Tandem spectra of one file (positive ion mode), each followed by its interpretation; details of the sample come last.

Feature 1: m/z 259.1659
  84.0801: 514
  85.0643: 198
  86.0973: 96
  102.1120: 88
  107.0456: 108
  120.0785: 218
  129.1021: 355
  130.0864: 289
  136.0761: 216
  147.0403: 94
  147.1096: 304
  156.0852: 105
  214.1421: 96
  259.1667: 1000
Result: Ion formula probably C12H23N2O4+. Class: Carboxylic acids and derivatives. This scan alone may not settle the call. tR 2.0 min.

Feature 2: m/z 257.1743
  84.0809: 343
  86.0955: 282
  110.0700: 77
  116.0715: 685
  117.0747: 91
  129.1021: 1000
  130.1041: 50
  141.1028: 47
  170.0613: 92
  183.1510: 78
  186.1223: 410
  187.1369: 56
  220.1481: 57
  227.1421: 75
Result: Low-mass fragments fit 86.0955 C5H12N+, 84.0809 C5H10N+. Possible markers: 86.0955 (leucine or isoleucine immonium), 84.0809 (lysine or pipecolate immonium). tR 1.9 min.

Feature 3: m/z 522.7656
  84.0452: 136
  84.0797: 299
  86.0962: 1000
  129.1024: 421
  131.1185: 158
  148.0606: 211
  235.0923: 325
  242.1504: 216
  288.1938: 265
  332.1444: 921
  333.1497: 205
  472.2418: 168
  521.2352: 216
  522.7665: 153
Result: Low-mass fragments fit 86.0962 C5H12N+, 84.0797 C5H10N+, 84.0452 C4H6NO+. Possible markers: 86.0962 (leucine or isoleucine immonium), 84.0797 (lysine or pipecolate immonium). tR 2.1 min.

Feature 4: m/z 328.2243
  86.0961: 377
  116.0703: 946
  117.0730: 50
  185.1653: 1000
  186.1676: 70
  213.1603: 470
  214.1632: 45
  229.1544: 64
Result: Fragment formulas: 213.1603 C11H21N2O2+, 185.1653 C10H21N2O+, 116.0703 C5H10NO2+. [M+H]+ of C16H29N3O4; a weak lead is Leu-Val-Pro, CC(C)CC(N)C(=O)NC(C(=O)N1CCCC1C(=O)O)C(C)C or something close to it. Class: Carboxylic acids and derivatives. tR 1.8 min.
Structure candidates for C16H29N3O4 [M+H]+, most likely first: Ile-Val-Pro, CCC(C)C(N)C(=O)NC(C(=O)N1CCCC1C(=O)O)C(C)C (0.10); Val-Ile-Pro, CCC(C)C(NC(=O)C(N)C(C)C)C(=O)N1CCCC1C(=O)O (0.08); Leu-Val-Pro, CC(C)CC(N)C(=O)NC(C(=O)N1CCCC1C(=O)O)C(C)C (0.06); Val-Leu-Pro, CC(C)CC(NC(=O)C(N)C(C)C)C(=O)N1CCCC1C(=O)O (0.04); other (0.72)

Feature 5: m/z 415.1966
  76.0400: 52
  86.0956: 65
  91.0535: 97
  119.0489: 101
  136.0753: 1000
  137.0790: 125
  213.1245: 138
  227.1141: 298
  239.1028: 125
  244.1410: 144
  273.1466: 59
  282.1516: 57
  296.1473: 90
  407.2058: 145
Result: Ion formula probably C19H28N4NaO5+. Another ion of the same compound would help confirm this. tR 2.1 min.

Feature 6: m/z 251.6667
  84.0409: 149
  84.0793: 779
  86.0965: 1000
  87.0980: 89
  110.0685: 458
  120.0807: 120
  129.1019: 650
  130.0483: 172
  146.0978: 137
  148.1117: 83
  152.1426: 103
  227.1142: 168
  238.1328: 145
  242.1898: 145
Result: Not annotated. tR 1.9 min.

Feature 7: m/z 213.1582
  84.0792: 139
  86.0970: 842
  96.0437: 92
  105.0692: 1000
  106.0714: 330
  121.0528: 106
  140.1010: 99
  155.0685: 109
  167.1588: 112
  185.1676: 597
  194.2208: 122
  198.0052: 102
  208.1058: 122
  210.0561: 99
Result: The ion is C11H21N2O2+. Class: Carboxylic acids and derivatives. This scan alone may not settle the call. tR 1.9 min.

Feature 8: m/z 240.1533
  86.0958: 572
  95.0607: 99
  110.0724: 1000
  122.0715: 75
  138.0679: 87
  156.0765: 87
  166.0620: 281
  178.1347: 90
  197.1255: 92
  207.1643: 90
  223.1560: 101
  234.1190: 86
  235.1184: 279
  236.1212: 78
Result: Low-mass fragments fit 95.0607 C5H7N2+, 86.0958 C5H12N+. Possible markers: 86.0958 (leucine or isoleucine immonium). tR 2.0 min.

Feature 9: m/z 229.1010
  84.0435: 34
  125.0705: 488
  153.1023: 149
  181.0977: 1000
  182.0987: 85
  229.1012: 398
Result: Mass differences fit CH4S to 181.0977. Assigned ions: 181.0977 C9H13N2O2+, 153.1023 C8H13N2O+, 125.0705 C6H9N2O+. [M+H]+ of C10H16N2O2S; a weak lead is cyclo(methionylpropyl), CSCCC1NC(=O)C2CCCN2C1=O or something close to it. tR 2.0 min.
Structure candidates for C10H16N2O2S [M+H]+, most likely first: cyclo(methionylpropyl), CSCCC1NC(=O)C2CCCN2C1=O (0.60); other (0.40)

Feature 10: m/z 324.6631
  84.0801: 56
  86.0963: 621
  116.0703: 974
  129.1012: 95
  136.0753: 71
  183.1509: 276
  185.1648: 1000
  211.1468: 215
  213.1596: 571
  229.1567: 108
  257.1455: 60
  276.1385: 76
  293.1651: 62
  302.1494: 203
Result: Low-mass fragments fit 116.0703 C5H10NO2+, 86.0963 C5H12N+, 84.0801 C5H10N+. Possible markers: 86.0963 (leucine or isoleucine immonium). tR 2.0 min.

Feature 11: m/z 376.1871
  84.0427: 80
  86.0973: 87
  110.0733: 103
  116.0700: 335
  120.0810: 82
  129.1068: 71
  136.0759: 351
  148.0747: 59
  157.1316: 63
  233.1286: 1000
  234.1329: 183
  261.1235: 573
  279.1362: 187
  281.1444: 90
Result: Fragments: 261.1235 C14H17N2O3+, 233.1286 C13H17N2O2+, 136.0759 C8H10NO+, 116.0700 C5H10NO2+. [M+H]+ of C19H25N3O5; a weak lead is Pro-Tyr-Pro, O=C(NC(Cc1ccc(O)cc1)C(=O)N1CCCC1C(=O)O)C1CCCN1 or something close to it. tR 1.9 min.
Structure candidates for C19H25N3O5 [M+H]+, most likely first: Pro-Tyr-Pro, O=C(NC(Cc1ccc(O)cc1)C(=O)N1CCCC1C(=O)O)C1CCCN1 (0.57); Tyr-Pro-Pro, NC(Cc1ccc(O)cc1)C(=O)N1CCCC1C(=O)N1CCCC1C(=O)O (0.04); other (0.39)

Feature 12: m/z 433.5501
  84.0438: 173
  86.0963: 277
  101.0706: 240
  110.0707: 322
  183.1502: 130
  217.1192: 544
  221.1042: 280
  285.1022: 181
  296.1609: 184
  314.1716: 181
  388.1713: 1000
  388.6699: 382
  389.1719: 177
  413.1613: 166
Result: Low-mass fragments fit 101.0706 C4H9N2O+, 86.0963 C5H12N+. Possible markers: 86.0963 (leucine or isoleucine immonium). tR 2.2 min.

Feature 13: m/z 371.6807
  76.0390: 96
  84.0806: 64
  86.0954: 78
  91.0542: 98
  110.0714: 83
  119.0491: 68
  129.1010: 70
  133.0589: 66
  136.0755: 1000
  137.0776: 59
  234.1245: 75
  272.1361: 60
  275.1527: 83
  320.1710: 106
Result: Low-mass fragments fit 91.0542 C7H7+, 86.0954 C5H12N+, 76.0390 C2H6NO2+. tR 1.9 min.

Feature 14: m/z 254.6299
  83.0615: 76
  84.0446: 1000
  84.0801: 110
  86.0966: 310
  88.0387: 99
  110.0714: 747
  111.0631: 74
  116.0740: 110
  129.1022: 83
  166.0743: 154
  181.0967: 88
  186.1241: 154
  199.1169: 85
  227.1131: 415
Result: Unassigned. tR 2.0 min.

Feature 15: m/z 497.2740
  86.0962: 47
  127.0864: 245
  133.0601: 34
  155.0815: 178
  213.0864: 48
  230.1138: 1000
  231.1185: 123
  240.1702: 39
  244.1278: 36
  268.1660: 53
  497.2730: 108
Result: Peaks explained: 230.1138 C9H16N3O4+, 155.0815 C7H11N2O2+, 127.0864 C6H11N2O+. [M+H]+ of C22H36N6O7; a weak lead is CCC(C)C(NC(=O)C1CCCN1C(=O)CN)C(=O)N1CCCC1C(=O)NC(CC(N)=O)C(=O)O or something close to it. Class: Polypeptides. tR 1.9 min.
Structure candidates for C22H36N6O7 [M+H]+, most likely first: CCC(C)C(NC(=O)C1CCCN1C(=O)CN)C(=O)N1CCCC1C(=O)NC(CC(N)=O)C(=O)O (0.30); CC(C)CC(NC(=O)C1CCCN1C(=O)CN)C(=O)N1CCCC1C(=O)NC(CC(N)=O)C(=O)O (in silico) (0.10); other (0.60)

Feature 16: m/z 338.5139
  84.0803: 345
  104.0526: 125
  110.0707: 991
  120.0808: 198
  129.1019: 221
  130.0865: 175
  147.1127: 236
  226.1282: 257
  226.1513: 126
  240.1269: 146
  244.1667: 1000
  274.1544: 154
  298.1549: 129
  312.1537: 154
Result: Low-mass fragments fit 120.0808 C8H10N+, 84.0803 C5H10N+. Possible markers: 120.0808 (phenylalanine immonium), 84.0803 (lysine or pipecolate immonium). tR 2.1 min.

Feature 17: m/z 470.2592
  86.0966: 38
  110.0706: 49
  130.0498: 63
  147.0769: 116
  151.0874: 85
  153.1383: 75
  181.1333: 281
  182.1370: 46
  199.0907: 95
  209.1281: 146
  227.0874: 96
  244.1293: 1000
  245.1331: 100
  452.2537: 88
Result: Ion formula probably C21H36N5O7+. Another ion of the same compound would help confirm this. tR 1.9 min.

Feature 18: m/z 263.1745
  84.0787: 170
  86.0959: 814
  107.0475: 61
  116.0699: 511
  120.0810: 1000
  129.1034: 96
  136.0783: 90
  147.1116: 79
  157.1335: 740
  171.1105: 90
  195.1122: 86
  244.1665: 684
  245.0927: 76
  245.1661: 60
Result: Ion C15H23N2O2+, likely [M+H]+ of C15H22N2O2; structure open. This scan alone may not settle the call. tR 1.9 min.
Structure candidates for C15H22N2O2 [M+H]+, most likely first: 2-amino-4-methyl-N-(1-oxo-3-phenylpropan-2-yl)pentanamide, CC(C)CC(N)C(=O)NC(C=O)Cc1ccccc1 (0.10); other (0.90)

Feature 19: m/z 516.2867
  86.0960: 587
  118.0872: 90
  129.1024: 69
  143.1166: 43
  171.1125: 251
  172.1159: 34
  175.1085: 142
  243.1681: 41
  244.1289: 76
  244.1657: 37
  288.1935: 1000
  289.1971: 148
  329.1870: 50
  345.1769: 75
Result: Low-mass fragments fit 118.0872 C5H12NO2+, 86.0960 C5H12N+. Possible markers: 86.0960 (leucine or isoleucine immonium). tR 2.1 min.

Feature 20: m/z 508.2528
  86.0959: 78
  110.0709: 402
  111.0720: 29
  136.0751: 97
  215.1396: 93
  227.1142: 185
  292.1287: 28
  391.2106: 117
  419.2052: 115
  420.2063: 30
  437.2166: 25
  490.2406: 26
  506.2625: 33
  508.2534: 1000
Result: Fragment formulas: 391.2106 C18H27N6O4+, 110.0709 C5H8N3+. Ion C22H34N7O7+, likely [M+H]+ of C22H33N7O7; structure open. tR 1.9 min.
Structure candidates for C22H33N7O7 [M+H]+, most likely first: CCC(C)C(NC(=O)CNC(=O)C1CCC(=O)N1)C(=O)NC(Cc1cnc[nH]1)C(=O)NC(C)C(=O)O (in silico) (0.21); other (0.79)

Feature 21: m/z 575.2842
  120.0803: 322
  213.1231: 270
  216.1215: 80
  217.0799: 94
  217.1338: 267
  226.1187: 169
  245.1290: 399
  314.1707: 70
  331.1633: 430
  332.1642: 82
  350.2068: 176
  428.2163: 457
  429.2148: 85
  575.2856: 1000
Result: [M+H]+ of C27H38N6O8; a weak lead is NC(=O)CCC(NC(=O)C1CCCN1C(=O)C1CCCN1C(=O)C(N)Cc1ccccc1)C(=O)NC(CO)C(=O)O or something close to it. Class: Polypeptides. This scan alone may not settle the call. tR 1.9 min.
Structure candidates for C27H38N6O8 [M+H]+, most likely first: NC(=O)CCC(NC(=O)C1CCCN1C(=O)C1CCCN1C(=O)C(N)Cc1ccccc1)C(=O)NC(CO)C(=O)O (0.70); other (0.30)

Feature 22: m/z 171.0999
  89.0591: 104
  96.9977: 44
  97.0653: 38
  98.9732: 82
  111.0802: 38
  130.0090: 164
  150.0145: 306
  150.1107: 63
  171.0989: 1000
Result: Low-mass fragments fit 89.0591 C4H9O2+. Possible markers: 89.0591 (polyethylene glycol unit). tR 1.9 min.

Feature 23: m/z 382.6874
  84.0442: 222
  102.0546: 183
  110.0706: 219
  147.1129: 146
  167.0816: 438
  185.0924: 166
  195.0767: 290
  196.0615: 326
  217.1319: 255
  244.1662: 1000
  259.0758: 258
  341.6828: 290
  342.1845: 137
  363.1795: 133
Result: Low-mass fragments fit 102.0546 C4H8NO2+. tR 2.2 min.

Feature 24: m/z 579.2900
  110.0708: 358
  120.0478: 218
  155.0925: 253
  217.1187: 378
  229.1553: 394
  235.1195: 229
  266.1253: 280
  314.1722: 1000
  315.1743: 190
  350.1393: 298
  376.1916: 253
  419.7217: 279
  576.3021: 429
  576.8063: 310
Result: Peaks explained: 229.1553 C11H21N2O3+, 110.0708 C5H8N3+. Ion C25H39N8O8+, likely [M+H]+ of C25H38N8O8; structure open. tR 2.1 min.

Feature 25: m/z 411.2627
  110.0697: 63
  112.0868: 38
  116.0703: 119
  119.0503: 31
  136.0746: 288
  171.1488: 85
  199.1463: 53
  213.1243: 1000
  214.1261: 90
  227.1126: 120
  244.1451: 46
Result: [M+H]+ of C20H34N4O5; a weak lead is CC(C)C(N)C(=O)NC(C(=O)N1CCCC1C(=O)N1CCCC1C(=O)O)C(C)C or something close to it. Class: Polypeptides. tR 2.1 min.
Structure candidates for C20H34N4O5 [M+H]+, most likely first: CC(C)C(N)C(=O)NC(C(=O)N1CCCC1C(=O)N1CCCC1C(=O)O)C(C)C (0.61); other (0.39)

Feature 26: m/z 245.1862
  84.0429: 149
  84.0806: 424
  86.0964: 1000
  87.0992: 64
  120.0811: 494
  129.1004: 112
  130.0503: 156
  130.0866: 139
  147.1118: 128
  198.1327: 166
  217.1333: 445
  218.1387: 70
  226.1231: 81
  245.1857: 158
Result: Peaks explained: 130.0503 C5H8NO3+, 120.0811 C8H10N+, 86.0964 C5H12N+, 84.0806 C5H10N+. Ion C12H25N2O3+, likely [M+H]+ of C12H24N2O3; structure open. Class: Carboxylic acids and derivatives. tR 2.1 min.

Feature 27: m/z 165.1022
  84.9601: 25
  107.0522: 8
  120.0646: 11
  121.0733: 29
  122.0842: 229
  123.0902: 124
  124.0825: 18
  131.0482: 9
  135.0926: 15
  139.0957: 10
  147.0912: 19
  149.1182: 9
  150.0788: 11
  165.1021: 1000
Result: Mass differences fit C2H2O to 123.0902. Ion C9H13N2O+, likely [M+H]+ of C9H12N2O; structure open. Class: Diazines. This scan alone may not settle the call. tR 2.1 min.

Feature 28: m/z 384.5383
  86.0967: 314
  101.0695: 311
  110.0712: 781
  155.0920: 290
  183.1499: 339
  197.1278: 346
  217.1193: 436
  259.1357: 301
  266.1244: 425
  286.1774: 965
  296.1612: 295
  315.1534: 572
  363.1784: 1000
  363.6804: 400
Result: Low-mass fragments fit 101.0695 C4H9N2O+, 86.0967 C5H12N+. Possible markers: 86.0967 (leucine or isoleucine immonium). tR 2.0 min.

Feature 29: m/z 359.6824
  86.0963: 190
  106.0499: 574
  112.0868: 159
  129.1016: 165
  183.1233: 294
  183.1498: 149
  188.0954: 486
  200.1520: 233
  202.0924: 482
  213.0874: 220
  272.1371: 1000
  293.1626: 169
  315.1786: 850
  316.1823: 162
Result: Low-mass fragments fit 86.0963 C5H12N+. Possible markers: 86.0963 (leucine or isoleucine immonium). tR 2.2 min.

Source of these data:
Study organism: Escherichia coli
Acquired on: maXis 4G
Preparation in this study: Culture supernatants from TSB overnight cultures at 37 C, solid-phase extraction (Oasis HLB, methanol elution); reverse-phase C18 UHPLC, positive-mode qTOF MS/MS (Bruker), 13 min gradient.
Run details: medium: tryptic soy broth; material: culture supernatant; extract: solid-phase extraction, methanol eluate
Title: AMG Bloom Attack
